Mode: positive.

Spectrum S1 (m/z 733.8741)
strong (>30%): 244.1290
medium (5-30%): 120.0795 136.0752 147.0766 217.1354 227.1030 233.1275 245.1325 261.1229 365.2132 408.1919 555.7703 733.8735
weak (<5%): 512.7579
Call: By mass alone: 147.0766 C5H11N2O3+, 136.0752 C8H10NO+. No formula scored well. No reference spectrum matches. tR 242 s.

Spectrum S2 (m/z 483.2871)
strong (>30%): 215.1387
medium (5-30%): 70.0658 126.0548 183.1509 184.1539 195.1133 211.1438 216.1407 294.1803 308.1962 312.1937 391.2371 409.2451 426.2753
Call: By mass alone: 126.0548 C6H8NO2+. No formula scored well. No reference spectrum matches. tR 240 s.

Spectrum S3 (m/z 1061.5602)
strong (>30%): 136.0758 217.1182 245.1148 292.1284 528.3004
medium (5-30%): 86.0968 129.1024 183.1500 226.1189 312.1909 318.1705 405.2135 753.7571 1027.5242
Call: By mass alone: 136.0758 C8H10NO+, 129.1024 C6H13N2O+, 86.0968 C5H12N+. No formula scored well. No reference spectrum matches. tR 301 s.

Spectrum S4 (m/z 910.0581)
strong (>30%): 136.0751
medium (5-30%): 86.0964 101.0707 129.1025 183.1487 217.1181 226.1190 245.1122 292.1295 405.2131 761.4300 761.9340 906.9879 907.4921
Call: By mass alone: 129.1025 C6H13N2O+, 101.0707 C4H9N2O+, 86.0964 C5H12N+. No formula scored well. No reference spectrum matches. tR 301 s.

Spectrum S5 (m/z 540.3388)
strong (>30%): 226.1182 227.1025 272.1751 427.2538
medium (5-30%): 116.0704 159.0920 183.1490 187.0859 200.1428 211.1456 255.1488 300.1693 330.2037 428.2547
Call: Ion formula probably C26H46N5O7+. Estimated probability 0.52. tR 223 s.
Chance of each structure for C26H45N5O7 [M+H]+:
  CCC(C)C(N)C(=O)N1CCCC1C(=O)N1CCCC1C(=O)NC(CC(C)C)C(=O)NC(C(=O)O)C(C)O, p=0.23
  not listed, p=0.77
Peak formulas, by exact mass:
  427.2538: C20H35N4O6+ loss of C6H11NO
  272.1751: C16H22N3O+
  255.1488: C16H19N2O+
  227.1025: C10H15N2O4+
  226.1182: C10H16N3O3+
  200.1428: C14H18N+
  187.0859: C11H11N2O+
  183.1490: C10H19N2O+
  159.0920: C10H11N2+
  116.0704: C5H10NO2+

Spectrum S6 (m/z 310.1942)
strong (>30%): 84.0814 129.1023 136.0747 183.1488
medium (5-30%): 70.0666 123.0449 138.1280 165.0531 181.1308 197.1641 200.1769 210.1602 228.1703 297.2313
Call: By mass alone: 138.1280 C9H16N+, 129.1023 C6H13N2O+. Tentative formulas, best first: C16H28N3OS+ (score 0.11, explains 43%). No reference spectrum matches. tR 202 s.

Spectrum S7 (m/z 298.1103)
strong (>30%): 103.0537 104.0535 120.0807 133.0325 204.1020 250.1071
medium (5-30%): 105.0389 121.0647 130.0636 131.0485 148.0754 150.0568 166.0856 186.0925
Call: Ion formula probably C14H20NO4S+. Class: Carboxylic acids and derivatives. Estimated probability 0.66. tR 271 s.
Chance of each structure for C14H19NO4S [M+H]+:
  CSCCC(NC(=O)CCc1ccc(O)cc1)C(=O)O, p=0.13
  CSCCC(NC(=O)COc1ccc(C)cc1)C(=O)O, p=0.09
  COc1ccc(CC(=O)NC(CCSC)C(=O)O)cc1, p=0.05
  CSCCC(NC(=O)C(O)c1ccc(C)cc1)C(=O)O (in silico), p=0.03
  COc1cccc(CC(=O)NC(CCSC)C(=O)O)c1, p=0.03
  not listed, p=0.67
Peak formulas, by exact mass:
  250.1071: C13H16NO4+ loss of CH4S
  204.1020: C12H14NO2+ loss of C2H6O2S
  166.0856: C9H12NO2+ loss of C5H8O2S
  148.0754: C9H10NO+ loss of C5H10O3S
  133.0325: C5H9O2S+ loss of C9H11NO2
  131.0485: C9H7O+ loss of C5H13NO3S
  121.0647: C8H9O+ loss of C6H11NO3S
  120.0807: C8H10N+ loss of C6H10O4S
  104.0535: C4H10NS+ loss of C10H10O4
  103.0537: C8H7+ loss of C6H13NO4S

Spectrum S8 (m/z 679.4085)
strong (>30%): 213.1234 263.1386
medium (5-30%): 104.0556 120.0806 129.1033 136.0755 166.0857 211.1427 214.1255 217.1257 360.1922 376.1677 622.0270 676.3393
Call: By mass alone: 136.0755 C8H10NO+, 120.0806 C8H10N+. No formula scored well. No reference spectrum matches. tR 265 s.

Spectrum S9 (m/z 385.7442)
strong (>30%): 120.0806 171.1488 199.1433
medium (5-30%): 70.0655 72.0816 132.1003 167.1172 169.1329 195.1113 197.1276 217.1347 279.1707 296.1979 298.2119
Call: By mass alone: 171.1488 C9H19N2O+, 120.0806 C8H10N+, 70.0655 C4H8N+. No formula scored well. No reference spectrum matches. tR 286 s.

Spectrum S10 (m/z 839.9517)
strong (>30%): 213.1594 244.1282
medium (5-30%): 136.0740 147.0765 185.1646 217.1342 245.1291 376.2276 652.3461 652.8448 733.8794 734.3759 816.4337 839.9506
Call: By mass alone: 147.0765 C5H11N2O3+. No formula scored well. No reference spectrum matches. tR 262 s.

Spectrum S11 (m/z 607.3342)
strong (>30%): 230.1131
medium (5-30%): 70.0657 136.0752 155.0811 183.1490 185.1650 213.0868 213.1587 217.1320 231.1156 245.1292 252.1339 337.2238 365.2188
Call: By mass alone: 155.0811 C7H11N2O2+, 136.0752 C8H10NO+. No formula scored well. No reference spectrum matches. tR 271 s.

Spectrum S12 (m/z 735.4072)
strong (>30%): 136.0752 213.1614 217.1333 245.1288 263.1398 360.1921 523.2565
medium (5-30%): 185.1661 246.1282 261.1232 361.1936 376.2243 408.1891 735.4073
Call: Tentatively CC(C)CC(N)C(=O)NC(C(=O)NC(Cc1ccc(O)cc1)C(=O)N1CCCC1C(=O)NC(Cc1ccccc1)C(=O)N1CCCC1C(=O)O)C(C)C or a related isomer (C39H54N6O8, [M+H]+). Class: Polypeptides. Estimated probability 0.52. tR 268 s.
Chance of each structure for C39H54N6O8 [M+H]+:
  CC(C)CC(N)C(=O)NC(C(=O)NC(Cc1ccc(O)cc1)C(=O)N1CCCC1C(=O)NC(Cc1ccccc1)C(=O)N1CCCC1C(=O)O)C(C)C, p=0.38
  CCC(C)C(NC(=O)C(N)C(C)C)C(=O)NC(Cc1ccc(O)cc1)C(=O)N1CCCC1C(=O)NC(Cc1ccccc1)C(=O)N1CCCC1C(=O)O (in silico), p=0.03
  not listed, p=0.59
Peak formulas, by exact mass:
  735.4073: C39H55N6O8+ precursor
  523.2565: C30H37NO7+•
  360.1921: C19H26N3O4+
  261.1232: C14H17N2O3+
  246.1282: C18H16N+
  245.1288: C14H17N2O2+
  217.1333: C13H17N2O+
  136.0752: C8H10NO+

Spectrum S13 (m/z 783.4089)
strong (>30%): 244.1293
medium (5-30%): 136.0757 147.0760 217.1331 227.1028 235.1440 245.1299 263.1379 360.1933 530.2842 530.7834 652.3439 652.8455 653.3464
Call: By mass alone: 147.0760 C5H11N2O3+, 136.0757 C8H10NO+. No formula scored well. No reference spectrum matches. tR 249 s.

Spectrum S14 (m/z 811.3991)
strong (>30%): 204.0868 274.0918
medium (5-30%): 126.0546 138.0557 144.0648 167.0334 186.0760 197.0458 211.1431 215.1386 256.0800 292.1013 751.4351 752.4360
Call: By mass alone: 144.0648 C6H10NO3+, 126.0546 C6H8NO2+. No formula scored well. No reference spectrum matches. tR 216 s.

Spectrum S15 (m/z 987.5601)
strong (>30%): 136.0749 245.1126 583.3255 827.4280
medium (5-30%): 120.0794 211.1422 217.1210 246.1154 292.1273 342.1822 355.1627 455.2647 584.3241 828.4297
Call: No formula scored well. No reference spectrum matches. tR 300 s.

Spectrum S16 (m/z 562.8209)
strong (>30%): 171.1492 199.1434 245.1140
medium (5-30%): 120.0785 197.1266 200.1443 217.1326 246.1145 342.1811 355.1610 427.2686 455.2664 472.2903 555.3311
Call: By mass alone: 171.1492 C9H19N2O+. No formula scored well. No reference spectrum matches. tR 274 s.

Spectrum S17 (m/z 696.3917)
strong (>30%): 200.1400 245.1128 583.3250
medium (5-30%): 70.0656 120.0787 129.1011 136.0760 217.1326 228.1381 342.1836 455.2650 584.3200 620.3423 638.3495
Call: By mass alone: 136.0760 C8H10NO+, 70.0656 C4H8N+. No formula scored well. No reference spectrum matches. tR 296 s.

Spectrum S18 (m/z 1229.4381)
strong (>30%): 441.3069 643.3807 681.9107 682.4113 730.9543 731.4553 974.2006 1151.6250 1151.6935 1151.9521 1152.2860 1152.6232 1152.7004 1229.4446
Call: No formula scored well. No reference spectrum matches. tR 302 s.

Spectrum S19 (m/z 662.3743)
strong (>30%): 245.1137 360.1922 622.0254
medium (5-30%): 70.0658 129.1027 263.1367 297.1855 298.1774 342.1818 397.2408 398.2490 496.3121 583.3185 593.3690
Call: No formula scored well. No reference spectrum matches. tR 280 s.

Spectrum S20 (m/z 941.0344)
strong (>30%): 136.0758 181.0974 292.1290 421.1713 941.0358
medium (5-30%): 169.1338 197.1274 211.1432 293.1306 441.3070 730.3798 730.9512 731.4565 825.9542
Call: By mass alone: 169.1338 C9H17N2O+, 136.0758 C8H10NO+. No formula scored well. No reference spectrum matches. tR 294 s.

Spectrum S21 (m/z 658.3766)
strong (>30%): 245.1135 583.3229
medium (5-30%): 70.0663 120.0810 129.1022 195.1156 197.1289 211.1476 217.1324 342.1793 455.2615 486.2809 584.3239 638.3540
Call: By mass alone: 129.1022 C6H13N2O+, 120.0810 C8H10N+. No formula scored well. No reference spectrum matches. tR 297 s.

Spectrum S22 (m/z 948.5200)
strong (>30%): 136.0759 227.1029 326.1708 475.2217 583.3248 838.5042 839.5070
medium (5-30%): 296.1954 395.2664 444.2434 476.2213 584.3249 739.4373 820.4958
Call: By mass alone: 136.0759 C8H10NO+. No formula scored well. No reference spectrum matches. tR 299 s.

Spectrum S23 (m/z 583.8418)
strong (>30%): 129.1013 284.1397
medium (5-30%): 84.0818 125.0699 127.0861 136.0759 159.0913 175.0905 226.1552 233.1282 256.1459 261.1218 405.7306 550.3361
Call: By mass alone: 159.0913 C10H11N2+, 136.0759 C8H10NO+, 127.0861 C6H11N2O+. No formula scored well. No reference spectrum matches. tR 250 s.

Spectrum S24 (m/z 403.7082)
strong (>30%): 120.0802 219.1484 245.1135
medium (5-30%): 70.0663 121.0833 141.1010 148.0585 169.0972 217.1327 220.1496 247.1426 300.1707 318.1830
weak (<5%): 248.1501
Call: By mass alone: 169.0972 C8H13N2O2+, 120.0802 C8H10N+. No formula scored well. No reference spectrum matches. tR 251 s.

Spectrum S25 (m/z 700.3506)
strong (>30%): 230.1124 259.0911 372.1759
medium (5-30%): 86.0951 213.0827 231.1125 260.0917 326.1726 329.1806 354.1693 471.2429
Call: Tentatively CCC(C)C(NC(=O)C(CCC(=O)O)NC(=O)C(N)CCC(=O)O)C(=O)NC(C(=O)N1CCCC1C(=O)NC(CC(N)=O)C(=O)O)C(C)C or a related isomer (C30H49N7O12, [M+H]+). Estimated probability 0.52. tR 193 s.
Chance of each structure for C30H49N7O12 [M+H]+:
  CCC(C)C(NC(=O)C(CCC(=O)O)NC(=O)C(N)CCC(=O)O)C(=O)NC(C(=O)N1CCCC1C(=O)NC(CC(N)=O)C(=O)O)C(C)C, p=0.33
  not listed, p=0.67
Peak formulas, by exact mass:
  326.1726: C16H20N7O+
  259.0911: C10H15N2O6+
  231.1125: C13H15N2O2+
  230.1124: C9H16N3O4+
  213.0827: C4H13N4O6+

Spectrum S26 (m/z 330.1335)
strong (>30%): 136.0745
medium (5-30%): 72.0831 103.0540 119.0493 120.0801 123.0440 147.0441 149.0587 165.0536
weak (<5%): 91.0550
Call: Tentatively O=C(O)C(Cc1ccccc1)NC(Cc1ccc(O)cc1)C(=O)O or a related isomer (C18H19NO5, [M+H]+). Estimated probability 0.60. tR 260 s.
Chance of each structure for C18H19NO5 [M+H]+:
  O=C(O)C(Cc1ccccc1)NC(Cc1ccc(O)cc1)C(=O)O, p=0.33
  Beta-phenyllactoyl-tyr-oh, O=C(NC(Cc1ccc(O)cc1)C(=O)O)C(O)Cc1ccccc1, p=0.05
  not listed, p=0.62
Peak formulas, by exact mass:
  165.0536: C9H9O3+ loss of C9H11NO2
  149.0587: C9H9O2+ loss of C9H11NO3
  147.0441: C9H7O2+ loss of C9H13NO3
  136.0745: C8H10NO+ loss of C10H10O4
  123.0440: C7H7O2+
  120.0801: C8H10N+
  119.0493: C8H7O+
  103.0540: C8H7+
  91.0550: C7H7+

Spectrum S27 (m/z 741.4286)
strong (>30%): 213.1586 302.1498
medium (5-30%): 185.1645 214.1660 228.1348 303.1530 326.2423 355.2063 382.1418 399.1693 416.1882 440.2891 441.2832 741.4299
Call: Tentative formulas, best first: C39H62N2NaO10+ (score 0.14, explains 90%). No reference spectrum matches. tR 264 s.

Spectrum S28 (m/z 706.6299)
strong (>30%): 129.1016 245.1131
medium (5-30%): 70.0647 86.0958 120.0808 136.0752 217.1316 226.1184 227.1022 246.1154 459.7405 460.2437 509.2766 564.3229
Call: By mass alone: 136.0752 C8H10NO+, 120.0808 C8H10N+, 86.0958 C5H12N+, 70.0647 C4H8N+. No formula scored well. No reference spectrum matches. tR 300 s.

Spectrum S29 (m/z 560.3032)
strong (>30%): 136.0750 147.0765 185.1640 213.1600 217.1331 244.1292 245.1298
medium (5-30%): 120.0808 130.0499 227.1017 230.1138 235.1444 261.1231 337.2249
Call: Ion formula probably C23H42N7O9+. This spectrum alone may not be enough to confirm it. Estimated probability 0.61. tR 260 s.
Peak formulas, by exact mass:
  261.1231: C14H17N2O3+
  235.1444: C13H19N2O2+
  227.1017: C10H15N2O4+
  217.1331: C13H17N2O+
  213.1600: C11H21N2O2+
  185.1640: C10H21N2O+
  147.0765: C5H11N2O3+
  136.0750: C8H10NO+
  130.0499: C5H8NO3+
  120.0808: C8H10N+

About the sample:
Source given for the study: food metagenome
MS platform: maXis
Setting: solid material, frozen
Material: Cheese_cow_semi_hard_or_soft
Method: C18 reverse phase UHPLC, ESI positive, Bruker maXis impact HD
Extract: ethanol-water (19:1)
Dataset: GFOP - Food - Beverage - Data set 1
Keywords: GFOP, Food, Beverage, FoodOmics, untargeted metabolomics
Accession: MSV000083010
